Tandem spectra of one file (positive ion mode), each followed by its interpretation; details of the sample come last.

dict(Spectrum="F1", Precursor=639.3751, PrecursorCharge="1+", productMz=[55.0548, 83.0857, 91.8881, 118.9158, 126.0915, 180.1020, 231.1126, 245.1293, 285.1598, 289.1555, 301.1546, 328.1809, 329.1494, 343.1653, 344.1725, 345.1765, 468.2491, 469.2533, 593.3327, 594.3352, 622.3069], height=[7, 6, 10, 3, 9, 8, 6, 7, 8, 10, 40, 4, 18, 30, 100, 20, 64, 23, 21, 10, 6], assignment=["C4H7+", "C6H11+", "", "", "C7H12NO+", "C10H14NO2+", "C13H15N2O2+", "C14H17N2O2+", "C17H21N2O2+", "C16H21N2O3+", "C17H21N2O3+", "", "C18H21N2O4+", "C19H23N2O4+", "C19H24N2O4+•", "", "C26H34N3O5+ (loss of C9H17NO2)", "", "C33H45N4O6+ (loss of C2H6O)", "", ""])
-> Tentative composition C35H51N4O7+. Class: Tetrapyrroles and derivatives. Eluted at 3.5 min.

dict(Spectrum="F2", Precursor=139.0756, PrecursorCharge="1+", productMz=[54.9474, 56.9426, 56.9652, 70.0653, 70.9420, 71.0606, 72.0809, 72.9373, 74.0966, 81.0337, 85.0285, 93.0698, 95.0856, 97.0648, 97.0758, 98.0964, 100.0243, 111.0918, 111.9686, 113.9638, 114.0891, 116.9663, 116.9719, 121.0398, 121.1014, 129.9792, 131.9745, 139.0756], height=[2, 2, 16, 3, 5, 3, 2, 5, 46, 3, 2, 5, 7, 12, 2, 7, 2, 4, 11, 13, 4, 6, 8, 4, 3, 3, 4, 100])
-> Tentative composition C8H11O2+. Another ion of the same compound would help confirm this. Eluted at 3.5 min.

dict(Spectrum="F3", Precursor=292.2269, PrecursorCharge="1+", productMz=[52.0575, 57.0340, 92.0886, 107.0854, 108.0809, 113.0712, 119.0839, 149.8966, 155.8923, 168.1017, 197.9301, 262.9483, 274.2161, 275.2200, 276.1616, 292.2269], height=[2, 3, 3, 3, 5, 3, 3, 3, 3, 8, 3, 3, 19, 3, 3, 100], assignment=["", "C3H5O+", "", "C8H11+ (loss of C10H19NO2)", "C7H10N+ (loss of C11H20O2)", "", "", "", "", "C9H14NO2+ (loss of C9H16)", "", "", "C18H28NO+ (loss of H2O)", "", "", "C18H30NO2+ (precursor)"])
-> Likely formula C18H29NO2 ([M+H]+, ion C18H30NO2+). Eluted at 3.5 min.
Possible structures for C18H29NO2 [M+H]+ (probability): 0.04 CC12CCC3C(CCC4NC(=O)CCC43C)C1CCC2O; 0.04 CC=C1CCCN(C(CO)C(C)=CC=C(C)C(C)C)C1=O; 0.04 CN1C(=O)CCC2C3CCC4(C)C(O)CCC4C3CCC21; 0.88 something else

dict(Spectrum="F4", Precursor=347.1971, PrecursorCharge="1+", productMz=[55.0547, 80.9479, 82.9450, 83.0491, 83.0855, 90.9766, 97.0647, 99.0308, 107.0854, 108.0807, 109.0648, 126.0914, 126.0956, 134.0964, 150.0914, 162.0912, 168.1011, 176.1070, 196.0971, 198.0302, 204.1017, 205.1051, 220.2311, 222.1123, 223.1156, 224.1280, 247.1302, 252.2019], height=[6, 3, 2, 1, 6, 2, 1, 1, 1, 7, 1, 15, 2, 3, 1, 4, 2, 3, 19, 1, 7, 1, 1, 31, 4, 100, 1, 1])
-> Fragments with one fitting formula: 126.0914 C7H12NO+, 108.0807 C7H10N+, 83.0855 C6H11+, 55.0547 C4H7+. Candidate ion formulas, none certain: C19H27N2O4+, score 0.13. Eluted at 3.5 min.

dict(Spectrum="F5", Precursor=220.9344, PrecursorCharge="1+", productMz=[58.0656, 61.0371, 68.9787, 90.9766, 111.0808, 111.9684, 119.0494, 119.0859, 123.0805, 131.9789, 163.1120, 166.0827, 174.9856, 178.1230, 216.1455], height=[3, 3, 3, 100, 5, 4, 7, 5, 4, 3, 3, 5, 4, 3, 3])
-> Unassigned. Eluted at 3.6 min.

dict(Spectrum="F6", Precursor=303.1951, PrecursorCharge="1+", productMz=[80.9480, 81.0701, 90.9766, 91.8893, 93.0699, 95.0855, 97.0649, 117.0700, 120.0810, 121.1012, 129.0700, 138.0916, 143.0858, 145.1016, 157.1010, 159.1168, 164.0705, 166.0868, 180.1018, 197.1327, 199.1487, 209.1334, 227.1434, 239.1794, 257.1900, 258.1936, 285.1850, 303.1943], height=[8, 13, 100, 8, 7, 17, 6, 27, 8, 11, 7, 9, 9, 6, 7, 10, 11, 8, 16, 9, 17, 6, 12, 31, 50, 10, 23, 27], assignment=["", "C6H9+", "", "", "C7H9+", "C7H11+", "C6H9O+", "C9H9+ (loss of C10H18O3)", "", "C9H13+ (loss of C10H14O3)", "C10H9+ (loss of C9H18O3)", "", "C11H11+ (loss of C8H16O3)", "C11H13+ (loss of C8H14O3)", "C12H13+ (loss of C7H14O3)", "C12H15+ (loss of C7H12O3)", "", "", "", "C15H17+ (loss of C4H10O3)", "C15H19+ (loss of C4H8O3)", "C16H17+ (loss of C3H10O3)", "C16H19O+ (loss of C3H8O2)", "C18H23+ (loss of CH2O2 + H2O)", "C18H25O+ (loss of CH2O2)", "", "C19H25O2+ (loss of H2O)", "C19H27O3+ (precursor)"])
-> Likely formula C19H26O3 ([M+H]+, ion C19H27O3+). Eluted at 3.6 min.

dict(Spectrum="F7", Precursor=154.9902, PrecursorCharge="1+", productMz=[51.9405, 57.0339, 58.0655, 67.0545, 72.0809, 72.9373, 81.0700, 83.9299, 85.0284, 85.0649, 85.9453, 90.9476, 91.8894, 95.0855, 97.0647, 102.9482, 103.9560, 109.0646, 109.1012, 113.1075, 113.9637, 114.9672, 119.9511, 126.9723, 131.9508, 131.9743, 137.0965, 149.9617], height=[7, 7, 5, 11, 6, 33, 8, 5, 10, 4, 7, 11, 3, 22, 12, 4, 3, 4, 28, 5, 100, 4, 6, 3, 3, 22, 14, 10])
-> Probably not a sample metabolite as such: iron adduct ion, FeC4H7N2O+. Eluted at 3.6 min.

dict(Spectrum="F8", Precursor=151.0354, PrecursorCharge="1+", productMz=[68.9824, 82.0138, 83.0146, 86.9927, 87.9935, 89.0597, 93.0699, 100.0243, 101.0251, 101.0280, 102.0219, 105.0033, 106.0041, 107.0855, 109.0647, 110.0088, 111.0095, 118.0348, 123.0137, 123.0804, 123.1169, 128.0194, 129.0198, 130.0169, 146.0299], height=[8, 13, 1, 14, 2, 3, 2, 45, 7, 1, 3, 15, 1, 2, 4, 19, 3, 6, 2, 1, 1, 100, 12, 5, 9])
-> Probably not a sample metabolite as such: magnesium adduct ion, MgC5H7N2O2+. Eluted at 3.7 min.

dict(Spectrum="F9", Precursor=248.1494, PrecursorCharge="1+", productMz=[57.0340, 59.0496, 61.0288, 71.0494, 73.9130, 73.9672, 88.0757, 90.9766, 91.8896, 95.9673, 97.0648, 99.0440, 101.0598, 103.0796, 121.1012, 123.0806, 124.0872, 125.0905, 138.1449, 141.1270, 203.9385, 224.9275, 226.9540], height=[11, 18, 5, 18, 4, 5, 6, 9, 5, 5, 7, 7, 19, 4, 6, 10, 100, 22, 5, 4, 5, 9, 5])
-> Fragments with one fitting formula: 124.0872 C6H10N3+, 101.0598 C5H9O2+, 99.0440 C5H7O2+, 97.0648 C6H9O+, 88.0757 C4H10NO+, 71.0494 C4H7O+, 59.0496 C3H7O+, 57.0340 C3H5O+. Eluted at 3.7 min.

dict(Spectrum="F10", Precursor=237.1483, PrecursorCharge="1+", productMz=[83.0492, 85.0649, 90.9766, 102.9875, 107.0856, 109.1014, 111.0439, 114.0946, 115.9120, 119.0856, 121.1014, 123.0805, 126.1279, 135.1171, 137.0963, 146.0602, 147.0677, 155.9856, 159.1169, 160.1199, 161.0961, 172.9776, 177.1274, 179.1067, 180.1103, 193.1219, 233.0748, 237.1471], height=[9, 11, 24, 8, 14, 14, 9, 8, 7, 13, 14, 57, 13, 19, 50, 10, 9, 9, 31, 9, 13, 15, 20, 100, 14, 8, 8, 14], assignment=["C5H7O+ (loss of C9H14O2)", "C5H9O+ (loss of C9H12O2)", "", "", "C8H11+ (loss of C6H10O3)", "C8H13+ (loss of C6H8O3)", "C6H7O2+ (loss of C8H14O)", "", "", "C9H11+ (loss of C5H10O3)", "C9H13+ (loss of C5H8O3)", "C8H11O+ (loss of C6H10O2)", "", "C10H15+ (loss of C4H6O3)", "C9H13O+ (loss of C5H8O2)", "", "", "", "C12H15+ (loss of C2H6O3)", "", "C11H13O+ (loss of C3H8O2)", "", "C12H17O+ (loss of C2H4O2)", "C11H15O2+ (loss of C3H6O)", "", "C12H17O2+ (loss of C2H4O)", "", "C14H21O3+ (precursor)"])
-> Likely formula C14H20O3 ([M+H]+, ion C14H21O3+). Eluted at 3.7 min.
Possible structures for C14H20O3 [M+H]+ (probability): 0.47 CC(=O)C=C(C)C12OOC(C=C1C)CC2(C)C; 0.12 CC(=O)C=C(C)C12OC1(C)C1OC1CC2(C)C; 0.10 4-[5-(4-oxopentan-2-yl)furan-2-yl]pentan-2-one, CC(=O)CC(C)c1ccc(C(C)CC(C)=O)o1; 0.31 something else

dict(Spectrum="F11", Precursor=478.2983, PrecursorCharge="1+", productMz=[70.0122, 90.9343, 91.8887, 97.1151, 104.1072, 107.9199, 123.8789, 165.0196, 306.8857, 380.3310, 381.3342, 382.3466, 391.7529, 398.3418, 399.3452, 478.2982], height=[2, 3, 7, 3, 4, 2, 3, 3, 3, 50, 13, 100, 4, 20, 6, 26], assignment=["", "", "", "", "", "", "", "", "", "C27H42N+ (loss of H2O4S)", "", "C27H44N+ (loss of O4S)", "", "C27H44NO+ (loss of SO3)", "", "C27H44NO4S+ (precursor)"])
-> Tentative composition C27H44NO4S+. Eluted at 3.7 min.

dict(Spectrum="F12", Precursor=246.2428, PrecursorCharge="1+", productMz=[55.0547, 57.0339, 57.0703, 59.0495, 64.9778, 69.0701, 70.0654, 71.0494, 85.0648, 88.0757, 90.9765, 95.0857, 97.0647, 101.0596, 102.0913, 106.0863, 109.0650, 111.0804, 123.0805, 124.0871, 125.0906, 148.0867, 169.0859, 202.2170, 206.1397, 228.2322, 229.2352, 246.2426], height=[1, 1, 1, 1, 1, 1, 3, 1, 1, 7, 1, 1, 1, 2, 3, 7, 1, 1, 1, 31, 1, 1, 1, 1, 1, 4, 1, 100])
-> The ion is C14H32NO2+. Eluted at 3.7 min.

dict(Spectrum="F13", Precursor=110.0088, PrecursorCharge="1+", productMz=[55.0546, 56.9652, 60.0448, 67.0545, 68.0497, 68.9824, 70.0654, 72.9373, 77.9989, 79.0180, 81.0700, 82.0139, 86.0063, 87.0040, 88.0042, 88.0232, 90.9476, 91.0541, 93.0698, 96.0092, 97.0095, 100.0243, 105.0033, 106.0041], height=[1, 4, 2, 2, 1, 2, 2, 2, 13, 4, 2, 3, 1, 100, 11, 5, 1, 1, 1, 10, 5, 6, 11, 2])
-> Probably not a sample metabolite as such: magnesium adduct ion, MgC3H4NO2+. Eluted at 3.7 min.

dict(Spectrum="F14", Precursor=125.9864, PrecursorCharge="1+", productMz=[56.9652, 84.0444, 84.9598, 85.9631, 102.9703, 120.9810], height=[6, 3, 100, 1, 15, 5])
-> Probably not a sample metabolite as such: calcium adduct ion, CaC3H4NO2+. Eluted at 3.7 min.

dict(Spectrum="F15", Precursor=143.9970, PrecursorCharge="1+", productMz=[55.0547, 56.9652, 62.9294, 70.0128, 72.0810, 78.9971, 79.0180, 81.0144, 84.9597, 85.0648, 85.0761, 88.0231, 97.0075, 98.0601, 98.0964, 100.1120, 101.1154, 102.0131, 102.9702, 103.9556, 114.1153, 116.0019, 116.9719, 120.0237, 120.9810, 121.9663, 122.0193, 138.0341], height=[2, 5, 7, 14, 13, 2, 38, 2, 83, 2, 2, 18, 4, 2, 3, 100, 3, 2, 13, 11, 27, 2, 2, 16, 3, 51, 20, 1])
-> Fragments with one fitting formula: 79.0180 C5H3O+. Eluted at 3.7 min.

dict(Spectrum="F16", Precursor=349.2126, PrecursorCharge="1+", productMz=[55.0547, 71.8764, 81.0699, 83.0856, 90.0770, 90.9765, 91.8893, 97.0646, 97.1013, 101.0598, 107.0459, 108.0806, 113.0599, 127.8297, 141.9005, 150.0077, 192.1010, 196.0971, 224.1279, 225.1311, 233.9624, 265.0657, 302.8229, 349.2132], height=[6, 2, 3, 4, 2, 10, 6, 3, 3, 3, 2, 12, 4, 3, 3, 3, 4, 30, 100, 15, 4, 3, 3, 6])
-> Fragments with one fitting formula: 108.0806 C7H10N+, 55.0547 C4H7+. Candidate ion formulas, none certain: C19H29N2O4+, score 0.13. Eluted at 3.7 min.

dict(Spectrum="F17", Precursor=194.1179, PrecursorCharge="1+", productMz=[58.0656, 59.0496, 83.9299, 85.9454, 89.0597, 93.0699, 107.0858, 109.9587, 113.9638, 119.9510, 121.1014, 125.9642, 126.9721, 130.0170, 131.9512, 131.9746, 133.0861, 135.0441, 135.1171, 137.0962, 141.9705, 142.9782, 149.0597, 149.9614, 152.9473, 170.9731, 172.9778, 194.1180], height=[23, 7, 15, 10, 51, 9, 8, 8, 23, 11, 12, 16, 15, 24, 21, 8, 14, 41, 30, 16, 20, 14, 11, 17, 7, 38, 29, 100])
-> Tentative composition C11H16NO2+. A better scan would help confirm this. Eluted at 3.8 min.

dict(Spectrum="F18", Precursor=171.1856, PrecursorCharge="1+", productMz=[55.0546, 67.0545, 72.0446, 72.0810, 83.0856, 86.0965, 88.9525, 89.0710, 89.9398, 93.0700, 100.1121, 101.1155, 109.1012, 111.0806, 113.1074, 122.0194, 125.0964, 128.1436, 130.0081, 130.9667, 132.0039, 142.1466, 143.1498, 148.0186, 148.0275, 148.9771, 150.0143, 171.1857], height=[3, 3, 6, 6, 4, 3, 8, 7, 2, 3, 100, 5, 7, 6, 5, 5, 4, 9, 3, 6, 3, 27, 3, 3, 3, 7, 9, 10], assignment=["", "", "", "C4H10N+ (loss of C6H13N)", "", "", "", "", "", "", "C6H14N+ (loss of C4H9N)", "", "", "", "C6H13N2+ (loss of C4H10)", "", "", "C8H18N+ (loss of C2H5N)", "", "", "", "", "", "", "", "", "", "C10H23N2+ (precursor)"])
-> Likely formula C10H22N2 ([M+H]+, ion C10H23N2+). Eluted at 3.8 min.
Possible structures for C10H22N2 [M+H]+ (probability): 0.17 N,N,N',N'-tetraethylethene-1,2-diamine, CCN(C=CN(CC)CC)CC; 0.83 something else

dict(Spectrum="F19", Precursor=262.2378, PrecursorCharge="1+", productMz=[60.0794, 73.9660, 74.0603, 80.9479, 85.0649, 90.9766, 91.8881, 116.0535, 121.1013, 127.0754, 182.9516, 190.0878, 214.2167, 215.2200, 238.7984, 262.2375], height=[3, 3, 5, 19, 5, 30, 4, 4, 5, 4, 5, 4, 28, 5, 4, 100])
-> The ion is C14H32NO3+. A better scan would help confirm this. Eluted at 3.8 min.

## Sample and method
Species: Homo sapiens
MS platform: Q Exactive
Preparation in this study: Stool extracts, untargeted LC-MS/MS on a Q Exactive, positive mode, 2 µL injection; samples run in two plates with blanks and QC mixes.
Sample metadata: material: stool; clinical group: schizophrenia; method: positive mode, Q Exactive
Title: Schizophrenia and aging study
Tags: Metabolomics, Stool, LC/MS
MassIVE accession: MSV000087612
